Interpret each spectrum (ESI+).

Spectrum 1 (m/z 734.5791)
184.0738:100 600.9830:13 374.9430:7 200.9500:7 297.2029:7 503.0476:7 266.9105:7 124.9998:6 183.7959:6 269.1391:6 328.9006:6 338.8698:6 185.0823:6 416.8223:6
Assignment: A weak lead: SM 34:2;O3, C39H77N2O7P, [M+NH4]+. RT = 6.2 min.
Peak assignments: 124.9998 C2H6O4P+; 184.0738 C5H15NO4P+

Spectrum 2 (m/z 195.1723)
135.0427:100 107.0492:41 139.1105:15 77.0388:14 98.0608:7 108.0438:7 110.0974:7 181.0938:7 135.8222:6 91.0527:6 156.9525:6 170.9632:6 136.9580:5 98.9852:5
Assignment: Neutral losses: C4H8 to 139.1105. RT = 6.2 min

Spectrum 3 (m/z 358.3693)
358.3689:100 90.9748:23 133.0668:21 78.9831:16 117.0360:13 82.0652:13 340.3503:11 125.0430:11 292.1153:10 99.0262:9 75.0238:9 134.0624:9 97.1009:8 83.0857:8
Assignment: Tentative composition C22H48NO2+. This scan alone may not settle the call. RT = 6.3 min

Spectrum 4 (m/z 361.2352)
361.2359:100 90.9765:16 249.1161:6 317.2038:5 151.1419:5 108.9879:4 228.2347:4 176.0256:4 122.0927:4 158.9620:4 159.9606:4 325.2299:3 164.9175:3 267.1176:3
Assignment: Tentative composition C20H34NaO4+. This scan alone may not settle the call. RT = 6.4 min

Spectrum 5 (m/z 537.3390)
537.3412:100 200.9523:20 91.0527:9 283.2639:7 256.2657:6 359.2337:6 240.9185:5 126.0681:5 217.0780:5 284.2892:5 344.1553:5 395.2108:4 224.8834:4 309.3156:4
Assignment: Tentative composition C28H50NaO8+. This scan alone may not settle the call. RT = 6.4 min

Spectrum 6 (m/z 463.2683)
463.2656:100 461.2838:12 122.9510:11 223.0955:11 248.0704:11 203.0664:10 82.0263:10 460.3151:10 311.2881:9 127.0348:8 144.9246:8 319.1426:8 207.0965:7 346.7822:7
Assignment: Tentative composition C24H40NaO7+. This scan alone may not settle the call. RT = 6.5 min

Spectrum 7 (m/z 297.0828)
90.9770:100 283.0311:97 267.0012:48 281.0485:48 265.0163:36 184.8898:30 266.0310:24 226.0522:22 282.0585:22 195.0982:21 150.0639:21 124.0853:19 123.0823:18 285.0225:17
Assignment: Reads as siloxane background ion. This scan alone may not settle the call. RT = 6.5 min

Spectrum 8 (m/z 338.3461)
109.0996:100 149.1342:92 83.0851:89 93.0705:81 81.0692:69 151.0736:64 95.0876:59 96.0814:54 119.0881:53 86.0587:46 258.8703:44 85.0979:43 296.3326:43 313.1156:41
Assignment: Small ions: 96.0814 C6H10N+, 93.0705 C7H9+, 83.0851 C6H11+, 81.0692 C6H9+. RT = 6.6 min

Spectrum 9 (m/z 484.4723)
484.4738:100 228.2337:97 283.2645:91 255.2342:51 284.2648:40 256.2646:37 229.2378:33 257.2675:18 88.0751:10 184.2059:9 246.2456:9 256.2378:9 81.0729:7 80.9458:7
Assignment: Ion formula C30H62NO3+; adduct and structure open. This scan alone may not settle the call. RT = 6.6 min

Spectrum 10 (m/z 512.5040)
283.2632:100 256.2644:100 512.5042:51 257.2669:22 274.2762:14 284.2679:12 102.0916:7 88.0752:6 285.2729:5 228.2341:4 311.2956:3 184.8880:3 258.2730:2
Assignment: Ion formula C32H66NO3+; adduct and structure open. This scan alone may not settle the call. RT = 6.7 min.
Peak assignments: 88.0752 C4H10NO+; 102.0916 C5H12NO+; 256.2644 C16H34NO+; 283.2632 C18H35O2+; 512.5042 C32H66NO3+ precursor

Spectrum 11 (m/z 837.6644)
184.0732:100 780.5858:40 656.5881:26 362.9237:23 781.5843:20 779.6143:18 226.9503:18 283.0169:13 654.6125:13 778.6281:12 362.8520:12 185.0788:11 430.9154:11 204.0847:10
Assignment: No confident match or formula. RT = 6.7 min

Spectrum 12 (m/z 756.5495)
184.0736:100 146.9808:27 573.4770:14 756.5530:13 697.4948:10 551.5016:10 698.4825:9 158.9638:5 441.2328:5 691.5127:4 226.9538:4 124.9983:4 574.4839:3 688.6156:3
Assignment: A weak lead: PC 34:3, C42H78NO8P, [M+H]+. This scan alone may not settle the call. RT = 6.7 min.
Peak assignments: 184.0736 C5H15NO4P+; 551.5016 C35H67O4+; 756.5530 C42H79NO8P+ precursor

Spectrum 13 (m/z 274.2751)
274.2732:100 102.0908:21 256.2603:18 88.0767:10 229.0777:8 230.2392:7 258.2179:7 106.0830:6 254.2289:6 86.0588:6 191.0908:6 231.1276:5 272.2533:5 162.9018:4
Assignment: Ion formula C16H36NO2+; adduct and structure open. RT = 6.8 min

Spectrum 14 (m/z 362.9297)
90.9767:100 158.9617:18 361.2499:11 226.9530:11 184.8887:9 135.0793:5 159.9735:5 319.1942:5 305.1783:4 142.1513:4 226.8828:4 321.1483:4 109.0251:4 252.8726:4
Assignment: Reads as inorganic or metal-containing ion. RT = 6.8 min

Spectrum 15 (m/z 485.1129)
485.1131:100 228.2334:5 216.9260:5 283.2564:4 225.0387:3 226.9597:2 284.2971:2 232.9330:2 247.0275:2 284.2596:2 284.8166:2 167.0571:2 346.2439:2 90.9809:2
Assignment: Ion formula C23H21F3N2NaO3S+; adduct and structure open. This ion alone may not settle the call. RT = 6.8 min

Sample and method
MS platform: maXis
Run type: blank
Method: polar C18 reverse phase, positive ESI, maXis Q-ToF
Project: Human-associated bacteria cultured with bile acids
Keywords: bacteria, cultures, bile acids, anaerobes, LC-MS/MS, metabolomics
